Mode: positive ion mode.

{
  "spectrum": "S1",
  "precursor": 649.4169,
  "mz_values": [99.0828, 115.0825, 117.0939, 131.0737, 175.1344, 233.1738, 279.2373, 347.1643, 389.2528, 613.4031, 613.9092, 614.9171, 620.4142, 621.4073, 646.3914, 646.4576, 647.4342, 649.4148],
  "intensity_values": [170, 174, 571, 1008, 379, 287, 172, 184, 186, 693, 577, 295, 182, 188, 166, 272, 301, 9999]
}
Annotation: Mass differences fit 2 H2O to 613.4031. Formula: undetermined. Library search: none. RT 7.7 min.

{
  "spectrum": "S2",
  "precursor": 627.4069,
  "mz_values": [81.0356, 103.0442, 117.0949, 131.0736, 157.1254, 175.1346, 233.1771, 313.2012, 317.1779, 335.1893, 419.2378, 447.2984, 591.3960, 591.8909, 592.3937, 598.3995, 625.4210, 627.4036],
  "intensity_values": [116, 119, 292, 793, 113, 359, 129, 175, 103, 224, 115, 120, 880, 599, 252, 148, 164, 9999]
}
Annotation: Formula: undetermined. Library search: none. RT 7.7 min.

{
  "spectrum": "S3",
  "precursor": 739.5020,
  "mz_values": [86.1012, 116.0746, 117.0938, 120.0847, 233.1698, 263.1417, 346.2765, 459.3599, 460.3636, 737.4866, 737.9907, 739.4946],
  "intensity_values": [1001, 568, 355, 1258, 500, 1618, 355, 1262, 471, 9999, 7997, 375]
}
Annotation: Composition C42H67N4O7+; not identified further. A better scan would help confirm this. RT 7.9 min.

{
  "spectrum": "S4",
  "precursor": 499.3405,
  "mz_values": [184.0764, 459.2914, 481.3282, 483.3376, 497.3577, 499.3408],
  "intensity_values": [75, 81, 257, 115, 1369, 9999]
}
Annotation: Best ion formula, uncertain: C29H48NaO5+. A better scan would help confirm this. RT 8.1 min.

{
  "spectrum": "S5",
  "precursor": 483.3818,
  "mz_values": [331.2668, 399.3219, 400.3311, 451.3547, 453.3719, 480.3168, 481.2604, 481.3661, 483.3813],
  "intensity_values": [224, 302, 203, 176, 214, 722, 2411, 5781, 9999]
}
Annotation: Best ion formula, uncertain: C30H52NaO3+. A better scan would help confirm this. RT 8.1 min.

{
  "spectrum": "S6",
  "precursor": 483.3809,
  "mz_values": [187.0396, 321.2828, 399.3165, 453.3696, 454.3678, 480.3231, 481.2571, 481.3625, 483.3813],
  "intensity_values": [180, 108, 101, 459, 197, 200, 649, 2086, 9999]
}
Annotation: Best ion formula, uncertain: C30H52NaO3+. A better scan would help confirm this. RT 8.2 min.

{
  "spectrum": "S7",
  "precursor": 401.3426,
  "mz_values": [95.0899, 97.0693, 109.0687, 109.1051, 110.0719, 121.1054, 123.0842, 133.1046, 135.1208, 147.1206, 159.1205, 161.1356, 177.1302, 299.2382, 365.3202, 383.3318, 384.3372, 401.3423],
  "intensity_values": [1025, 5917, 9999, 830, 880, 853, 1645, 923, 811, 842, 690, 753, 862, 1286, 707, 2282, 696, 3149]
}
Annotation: Likely formula C27H44O2 ([M+H]+, ion C27H45O2+). Some main peaks are unassigned, so the spectrum may be mixed. RT 8.2 min.

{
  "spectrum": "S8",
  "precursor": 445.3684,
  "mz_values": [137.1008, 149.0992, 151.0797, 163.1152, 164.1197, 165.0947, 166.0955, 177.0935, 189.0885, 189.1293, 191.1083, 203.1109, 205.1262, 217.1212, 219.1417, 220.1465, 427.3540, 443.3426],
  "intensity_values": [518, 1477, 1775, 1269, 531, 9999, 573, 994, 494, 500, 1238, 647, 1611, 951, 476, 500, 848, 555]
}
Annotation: Composition C29H49O3+; not identified further. A better scan would help confirm this. Some main peaks are unassigned, so the spectrum may be mixed. RT 8.4 min.

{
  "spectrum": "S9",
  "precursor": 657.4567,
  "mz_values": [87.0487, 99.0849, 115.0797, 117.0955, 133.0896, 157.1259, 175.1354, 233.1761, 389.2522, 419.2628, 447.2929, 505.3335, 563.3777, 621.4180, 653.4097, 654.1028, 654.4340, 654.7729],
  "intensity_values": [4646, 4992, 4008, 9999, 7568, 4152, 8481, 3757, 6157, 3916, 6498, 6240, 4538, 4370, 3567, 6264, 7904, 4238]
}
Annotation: Best ion formula, uncertain: C34H66NaO10+. This spectrum alone may not be enough to confirm it. Some main peaks are unassigned, so the spectrum may be mixed. RT 9.4 min.

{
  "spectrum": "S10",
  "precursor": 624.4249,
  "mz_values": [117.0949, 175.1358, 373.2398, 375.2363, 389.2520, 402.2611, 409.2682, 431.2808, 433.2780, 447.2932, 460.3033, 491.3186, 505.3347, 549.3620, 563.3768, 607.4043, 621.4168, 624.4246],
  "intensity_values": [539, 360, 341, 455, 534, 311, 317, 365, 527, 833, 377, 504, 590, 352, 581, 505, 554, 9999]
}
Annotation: Mass differences fit NH3 to 607.4043. Formula: undetermined. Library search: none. RT 10.1 min.

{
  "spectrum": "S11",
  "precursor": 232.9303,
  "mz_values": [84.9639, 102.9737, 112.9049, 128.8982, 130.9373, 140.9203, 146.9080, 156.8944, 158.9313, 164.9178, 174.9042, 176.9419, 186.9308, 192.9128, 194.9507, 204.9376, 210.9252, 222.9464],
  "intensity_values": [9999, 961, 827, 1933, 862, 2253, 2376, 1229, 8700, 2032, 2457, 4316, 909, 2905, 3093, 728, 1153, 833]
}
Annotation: Reads as inorganic or metal-containing ion. RT 12.5 min.

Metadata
Sample origin: Mus musculus
Instrument: impact
Preparation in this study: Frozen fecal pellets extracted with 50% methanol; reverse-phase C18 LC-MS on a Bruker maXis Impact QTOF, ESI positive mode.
Health: healthy
Extract: 50% methanol
Infection phase: post
Material: feces
Latitude and longitude as deposited: 32.84 N, 117.26 W
Time: day 35 post-infection
Treatment: uninfected control
Method: LC-MS C18 positive ESI, maXis Impact
